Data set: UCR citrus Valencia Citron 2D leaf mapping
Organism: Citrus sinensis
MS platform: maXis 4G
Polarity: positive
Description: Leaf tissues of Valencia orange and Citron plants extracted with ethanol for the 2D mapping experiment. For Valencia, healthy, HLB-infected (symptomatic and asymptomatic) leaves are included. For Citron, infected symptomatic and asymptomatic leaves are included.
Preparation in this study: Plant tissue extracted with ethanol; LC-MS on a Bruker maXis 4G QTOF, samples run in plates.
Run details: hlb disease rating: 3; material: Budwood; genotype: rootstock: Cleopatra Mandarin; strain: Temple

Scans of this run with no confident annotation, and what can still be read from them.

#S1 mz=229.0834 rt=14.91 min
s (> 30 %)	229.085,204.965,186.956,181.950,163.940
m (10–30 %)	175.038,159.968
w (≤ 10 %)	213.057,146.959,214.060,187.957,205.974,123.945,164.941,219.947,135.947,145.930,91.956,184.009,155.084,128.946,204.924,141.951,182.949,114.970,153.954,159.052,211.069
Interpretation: Ion C14H13O3+, likely [M+H]+ of C14H12O3; structure open. Some main peaks are unassigned, so the spectrum may be mixed.

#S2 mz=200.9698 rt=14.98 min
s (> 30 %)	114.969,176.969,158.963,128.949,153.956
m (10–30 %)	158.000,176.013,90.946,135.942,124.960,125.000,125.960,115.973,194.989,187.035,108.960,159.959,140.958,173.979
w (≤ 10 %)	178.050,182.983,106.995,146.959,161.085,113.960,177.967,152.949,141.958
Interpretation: Likely inorganic or metal-containing ion. (p = 0.80)

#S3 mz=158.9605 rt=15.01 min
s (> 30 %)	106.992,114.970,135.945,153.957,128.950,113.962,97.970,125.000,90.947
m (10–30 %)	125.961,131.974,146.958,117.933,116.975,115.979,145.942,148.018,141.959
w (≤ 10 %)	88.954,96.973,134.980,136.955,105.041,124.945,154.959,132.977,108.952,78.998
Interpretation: Likely inorganic or metal-containing ion. (p = 0.80)

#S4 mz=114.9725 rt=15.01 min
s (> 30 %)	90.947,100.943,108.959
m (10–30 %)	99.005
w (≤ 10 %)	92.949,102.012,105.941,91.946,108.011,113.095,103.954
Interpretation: Likely inorganic or metal-containing ion. (p = 0.80)
